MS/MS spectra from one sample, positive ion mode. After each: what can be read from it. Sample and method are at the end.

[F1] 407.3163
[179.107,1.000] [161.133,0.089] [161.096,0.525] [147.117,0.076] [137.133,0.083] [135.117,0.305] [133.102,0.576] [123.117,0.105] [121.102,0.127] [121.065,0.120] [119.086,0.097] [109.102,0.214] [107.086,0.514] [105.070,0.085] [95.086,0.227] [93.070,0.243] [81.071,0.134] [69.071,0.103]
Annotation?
By mass alone: 161.133 C12H17+, 147.117 C11H15+, 137.133 C10H17+, 123.117 C9H15+, 121.065 C8H9O+, 119.086 C9H11+, 109.102 C8H13+, 107.086 C8H11+, 105.070 C8H9+, 95.086 C7H11+, 93.070 C7H9+. Observed at 494 s.

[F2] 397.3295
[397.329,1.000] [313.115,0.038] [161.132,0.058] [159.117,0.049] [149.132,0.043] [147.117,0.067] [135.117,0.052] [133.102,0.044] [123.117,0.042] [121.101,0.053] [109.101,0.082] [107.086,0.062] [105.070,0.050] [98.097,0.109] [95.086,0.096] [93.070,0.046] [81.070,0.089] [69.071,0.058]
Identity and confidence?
By mass alone: 161.132 C12H17+, 159.117 C12H15+, 149.132 C11H17+, 147.117 C11H15+, 123.117 C9H15+, 109.101 C8H13+, 107.086 C8H11+, 105.070 C8H9+, 98.097 C6H12N+, 95.086 C7H11+, 93.070 C7H9+, 81.070 C6H9+. Observed at 495 s.

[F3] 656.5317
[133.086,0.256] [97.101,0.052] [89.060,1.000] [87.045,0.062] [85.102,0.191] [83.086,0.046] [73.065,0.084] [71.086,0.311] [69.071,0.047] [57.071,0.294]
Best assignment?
By mass alone: 97.101 C7H13+, 89.060 C4H9O2+, 87.045 C4H7O2+, 85.102 C6H13+. Observed at 495 s.

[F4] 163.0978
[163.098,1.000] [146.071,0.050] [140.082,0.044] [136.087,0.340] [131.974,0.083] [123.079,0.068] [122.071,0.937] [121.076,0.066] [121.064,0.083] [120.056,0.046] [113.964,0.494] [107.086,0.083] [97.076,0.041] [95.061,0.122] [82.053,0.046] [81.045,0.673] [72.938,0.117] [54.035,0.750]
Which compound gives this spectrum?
By mass alone: 146.071 C8H8N3+, 136.087 C7H10N3+, 122.071 C6H8N3+, 121.076 C7H9N2+, 107.086 C8H11+, 95.061 C5H7N2+, 81.045 C4H5N2+. Observed at 496 s.

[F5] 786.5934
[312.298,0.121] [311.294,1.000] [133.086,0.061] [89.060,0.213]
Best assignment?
By mass alone: 89.060 C4H9O2+. Observed at 496 s.

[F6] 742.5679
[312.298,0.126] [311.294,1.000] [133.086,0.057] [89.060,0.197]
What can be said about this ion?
By mass alone: 89.060 C4H9O2+. Observed at 497 s.

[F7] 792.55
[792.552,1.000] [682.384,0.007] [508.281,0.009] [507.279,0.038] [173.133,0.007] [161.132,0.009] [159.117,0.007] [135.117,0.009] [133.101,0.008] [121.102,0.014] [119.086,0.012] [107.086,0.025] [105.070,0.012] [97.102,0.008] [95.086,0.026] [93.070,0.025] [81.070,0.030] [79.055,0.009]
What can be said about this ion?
By mass alone: 161.132 C12H17+, 159.117 C12H15+, 119.086 C9H11+, 107.086 C8H11+, 105.070 C8H9+, 97.102 C7H13+, 95.086 C7H11+, 93.070 C7H9+, 81.070 C6H9+, 79.055 C6H7+. Observed at 497 s.

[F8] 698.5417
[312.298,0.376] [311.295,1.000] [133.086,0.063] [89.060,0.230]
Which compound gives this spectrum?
By mass alone: 89.060 C4H9O2+. Observed at 498 s.

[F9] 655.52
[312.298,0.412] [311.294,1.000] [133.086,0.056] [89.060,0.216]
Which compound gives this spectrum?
[M+NH4]+ of C34H68O10; a weak lead is CCCCCCCCCCCCCCCCCC(=O)OCCOCCOCCOCCOCCOCCOCCOCCO or something close to it. What was isolated is the M+1 isotope of that ion. Confidence 0.59. Observed at 498 s.

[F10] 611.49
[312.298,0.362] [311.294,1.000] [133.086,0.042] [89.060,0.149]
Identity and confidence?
[M+NH4]+ of C32H64O9; a weak lead is CCCCCCCCCCCCCCCCCC(=O)OCCOCCOCCOCCOCCOCCOCCO or something close to it. What was isolated is the M+1 isotope of that ion. Confidence 0.55. Observed at 499 s.

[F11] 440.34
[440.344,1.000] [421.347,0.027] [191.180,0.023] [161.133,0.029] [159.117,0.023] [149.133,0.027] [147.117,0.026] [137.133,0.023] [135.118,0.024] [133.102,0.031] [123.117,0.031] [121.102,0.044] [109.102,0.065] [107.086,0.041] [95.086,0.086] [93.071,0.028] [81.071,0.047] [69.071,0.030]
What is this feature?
By mass alone: 161.133 C12H17+, 159.117 C12H15+, 149.133 C11H17+, 147.117 C11H15+, 137.133 C10H17+, 123.117 C9H15+, 109.102 C8H13+, 107.086 C8H11+. Observed at 501 s.

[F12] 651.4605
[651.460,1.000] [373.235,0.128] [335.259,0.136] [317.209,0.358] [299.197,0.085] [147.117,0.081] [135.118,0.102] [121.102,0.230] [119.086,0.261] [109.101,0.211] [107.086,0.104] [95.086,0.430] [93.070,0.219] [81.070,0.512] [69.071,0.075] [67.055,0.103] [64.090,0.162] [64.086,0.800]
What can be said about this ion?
By mass alone: 147.117 C11H15+, 119.086 C9H11+, 109.101 C8H13+, 107.086 C8H11+, 95.086 C7H11+, 93.070 C7H9+, 81.070 C6H9+, 67.055 C5H7+. Observed at 501 s.

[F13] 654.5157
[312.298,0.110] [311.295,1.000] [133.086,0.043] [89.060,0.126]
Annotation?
By mass alone: 89.060 C4H9O2+. Observed at 501 s.

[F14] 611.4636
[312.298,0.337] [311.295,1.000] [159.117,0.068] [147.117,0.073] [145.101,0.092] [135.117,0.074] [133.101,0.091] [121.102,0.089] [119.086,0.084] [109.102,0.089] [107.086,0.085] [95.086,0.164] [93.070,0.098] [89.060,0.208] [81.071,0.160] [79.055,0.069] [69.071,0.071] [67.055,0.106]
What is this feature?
By mass alone: 159.117 C12H15+, 147.117 C11H15+, 145.101 C11H13+, 119.086 C9H11+, 109.102 C8H13+, 107.086 C8H11+, 95.086 C7H11+, 93.070 C7H9+, 89.060 C4H9O2+, 81.071 C6H9+. Observed at 502 s.

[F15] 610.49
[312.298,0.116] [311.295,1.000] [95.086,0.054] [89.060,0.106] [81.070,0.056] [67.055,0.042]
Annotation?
By mass alone: 95.086 C7H11+, 89.060 C4H9O2+, 81.070 C6H9+. Observed at 502 s.

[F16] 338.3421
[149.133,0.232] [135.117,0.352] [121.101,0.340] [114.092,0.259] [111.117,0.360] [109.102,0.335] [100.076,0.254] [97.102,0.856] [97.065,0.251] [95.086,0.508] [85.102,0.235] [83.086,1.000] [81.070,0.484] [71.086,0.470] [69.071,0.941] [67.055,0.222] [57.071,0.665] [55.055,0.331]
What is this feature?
By mass alone: 114.092 C6H12NO+, 111.117 C8H15+, 109.102 C8H13+, 100.076 C5H10NO+, 97.102 C7H13+, 97.065 C6H9O+, 95.086 C7H11+, 85.102 C6H13+, 83.086 C6H11+, 81.070 C6H9+. Observed at 503 s.

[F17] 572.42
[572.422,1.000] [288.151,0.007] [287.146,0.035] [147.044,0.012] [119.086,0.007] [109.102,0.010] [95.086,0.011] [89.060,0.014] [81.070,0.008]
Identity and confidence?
By mass alone: 119.086 C9H11+, 109.102 C8H13+, 95.086 C7H11+, 89.060 C4H9O2+, 81.070 C6H9+. Observed at 503 s.

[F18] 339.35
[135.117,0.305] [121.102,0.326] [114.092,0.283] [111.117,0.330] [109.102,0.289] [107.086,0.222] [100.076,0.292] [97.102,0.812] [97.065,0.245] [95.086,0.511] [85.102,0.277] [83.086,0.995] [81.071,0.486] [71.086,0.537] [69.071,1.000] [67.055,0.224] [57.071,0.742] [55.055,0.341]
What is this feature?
By mass alone: 114.092 C6H12NO+, 111.117 C8H15+, 109.102 C8H13+, 107.086 C8H11+, 100.076 C5H10NO+, 97.102 C7H13+, 97.065 C6H9O+, 95.086 C7H11+, 85.102 C6H13+, 83.086 C6H11+, 81.071 C6H9+. Observed at 503 s.

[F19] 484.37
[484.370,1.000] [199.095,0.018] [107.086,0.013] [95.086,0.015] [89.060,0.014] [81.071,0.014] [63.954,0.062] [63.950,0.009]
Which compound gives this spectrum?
By mass alone: 107.086 C8H11+, 89.060 C4H9O2+. Observed at 504 s.

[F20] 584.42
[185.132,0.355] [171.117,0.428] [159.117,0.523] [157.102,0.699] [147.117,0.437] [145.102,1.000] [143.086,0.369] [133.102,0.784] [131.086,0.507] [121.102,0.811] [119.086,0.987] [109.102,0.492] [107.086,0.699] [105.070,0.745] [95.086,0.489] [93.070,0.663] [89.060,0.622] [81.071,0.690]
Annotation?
By mass alone: 171.117 C13H15+, 159.117 C12H15+, 157.102 C12H13+, 147.117 C11H15+, 145.102 C11H13+, 143.086 C11H11+, 131.086 C10H11+, 119.086 C9H11+, 109.102 C8H13+, 107.086 C8H11+, 105.070 C8H9+, 95.086 C7H11+, 93.070 C7H9+, 89.060 C4H9O2+. Observed at 504 s.

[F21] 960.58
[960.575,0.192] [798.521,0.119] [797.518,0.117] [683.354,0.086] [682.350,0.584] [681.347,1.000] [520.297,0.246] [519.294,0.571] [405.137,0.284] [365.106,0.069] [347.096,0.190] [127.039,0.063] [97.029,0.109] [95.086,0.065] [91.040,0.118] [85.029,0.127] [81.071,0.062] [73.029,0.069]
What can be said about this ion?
By mass alone: 127.039 C6H7O3+, 97.029 C5H5O2+, 95.086 C7H11+, 91.040 C3H7O3+, 85.029 C4H5O2+. Observed at 507 s.

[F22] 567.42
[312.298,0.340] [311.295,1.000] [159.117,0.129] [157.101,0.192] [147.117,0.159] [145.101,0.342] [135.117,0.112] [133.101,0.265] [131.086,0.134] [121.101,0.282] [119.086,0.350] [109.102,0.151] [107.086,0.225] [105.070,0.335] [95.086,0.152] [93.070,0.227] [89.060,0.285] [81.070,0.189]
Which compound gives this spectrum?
By mass alone: 159.117 C12H15+, 157.101 C12H13+, 147.117 C11H15+, 145.101 C11H13+, 131.086 C10H11+, 119.086 C9H11+, 109.102 C8H13+, 107.086 C8H11+, 105.070 C8H9+, 95.086 C7H11+, 93.070 C7H9+, 89.060 C4H9O2+, 81.070 C6H9+. Observed at 507 s.

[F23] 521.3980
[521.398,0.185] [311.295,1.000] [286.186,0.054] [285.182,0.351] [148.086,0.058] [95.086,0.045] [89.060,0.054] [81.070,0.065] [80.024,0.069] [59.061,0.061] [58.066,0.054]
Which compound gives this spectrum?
By mass alone: 89.060 C4H9O2+, 81.070 C6H9+. Observed at 507 s.

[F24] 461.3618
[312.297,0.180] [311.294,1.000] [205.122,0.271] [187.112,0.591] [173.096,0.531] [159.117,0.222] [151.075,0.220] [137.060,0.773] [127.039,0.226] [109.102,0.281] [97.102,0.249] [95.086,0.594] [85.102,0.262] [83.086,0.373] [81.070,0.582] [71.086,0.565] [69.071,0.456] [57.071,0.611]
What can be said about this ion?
By mass alone: 159.117 C12H15+, 127.039 C6H7O3+, 109.102 C8H13+, 97.102 C7H13+, 95.086 C7H11+, 85.102 C6H13+, 83.086 C6H11+, 81.070 C6H9+. Observed at 507 s.

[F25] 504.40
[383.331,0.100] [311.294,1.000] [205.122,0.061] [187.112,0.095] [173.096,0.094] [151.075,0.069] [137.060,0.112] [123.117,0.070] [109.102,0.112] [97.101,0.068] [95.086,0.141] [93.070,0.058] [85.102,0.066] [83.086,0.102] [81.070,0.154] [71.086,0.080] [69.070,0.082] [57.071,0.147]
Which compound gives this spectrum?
By mass alone: 123.117 C9H15+, 109.102 C8H13+, 97.101 C7H13+, 95.086 C7H11+, 93.070 C7H9+, 85.102 C6H13+, 83.086 C6H11+, 81.070 C6H9+, 69.070 C5H9+. Observed at 508 s.

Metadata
Organism or sample type: Euphorbiaceae
Mass spectrometer: Q-Exactive Plus
Preparation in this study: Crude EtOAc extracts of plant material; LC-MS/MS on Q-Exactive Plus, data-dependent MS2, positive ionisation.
Sample metadata: extract: ethyl acetate; material: plant crude extract; method: Q-Exactive Plus, ddMS2, positive mode; setting: New Caledonia
Title: New Caledonian Euphorbiaceae part2
